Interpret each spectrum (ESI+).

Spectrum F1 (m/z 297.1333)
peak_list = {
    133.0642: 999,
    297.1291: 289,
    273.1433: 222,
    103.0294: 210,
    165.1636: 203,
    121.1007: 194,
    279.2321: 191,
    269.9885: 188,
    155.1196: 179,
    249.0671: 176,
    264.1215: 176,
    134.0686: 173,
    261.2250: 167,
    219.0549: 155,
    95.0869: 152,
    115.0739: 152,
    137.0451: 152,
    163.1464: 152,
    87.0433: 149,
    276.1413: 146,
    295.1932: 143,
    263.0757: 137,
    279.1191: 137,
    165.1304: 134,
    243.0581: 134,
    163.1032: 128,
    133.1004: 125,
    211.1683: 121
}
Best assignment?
Tentative composition C15H21O6+. This scan alone may not settle the call. Much of the strong signal is not assigned to this ion. Retention 306 s.

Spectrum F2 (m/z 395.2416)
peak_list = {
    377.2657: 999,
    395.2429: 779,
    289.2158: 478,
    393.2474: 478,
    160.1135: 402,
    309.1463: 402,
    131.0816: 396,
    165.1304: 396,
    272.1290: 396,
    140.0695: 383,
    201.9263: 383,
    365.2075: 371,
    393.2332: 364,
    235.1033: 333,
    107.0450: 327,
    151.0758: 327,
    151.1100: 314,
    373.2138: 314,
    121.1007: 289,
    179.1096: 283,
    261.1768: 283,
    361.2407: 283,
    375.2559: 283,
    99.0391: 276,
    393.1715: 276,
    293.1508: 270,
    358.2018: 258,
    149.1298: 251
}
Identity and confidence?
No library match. No confident formula. Small ions: 151.0758 C9H11O2+, 131.0816 C5H11N2O2+, 121.1007 C9H13+. Retention 307 s.

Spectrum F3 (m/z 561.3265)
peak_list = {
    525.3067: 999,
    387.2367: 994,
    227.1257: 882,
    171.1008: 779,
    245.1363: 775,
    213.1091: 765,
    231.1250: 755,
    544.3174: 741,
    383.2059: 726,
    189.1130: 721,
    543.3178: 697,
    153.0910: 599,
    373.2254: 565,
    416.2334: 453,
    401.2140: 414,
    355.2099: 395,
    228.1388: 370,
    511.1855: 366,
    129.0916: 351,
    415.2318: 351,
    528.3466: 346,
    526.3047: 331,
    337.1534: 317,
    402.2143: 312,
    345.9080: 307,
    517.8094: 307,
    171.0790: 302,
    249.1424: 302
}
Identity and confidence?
Composition C28H49O11+; not identified further. This scan alone may not settle the call. Retention 306 s.

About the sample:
Species: Homo sapiens
MS platform: maXis
Clinical group: psoriasis
Method: C18 reverse phase, ESI positive, maXis
Material: skin swab
Extract: ethanol-water (1:1)
Data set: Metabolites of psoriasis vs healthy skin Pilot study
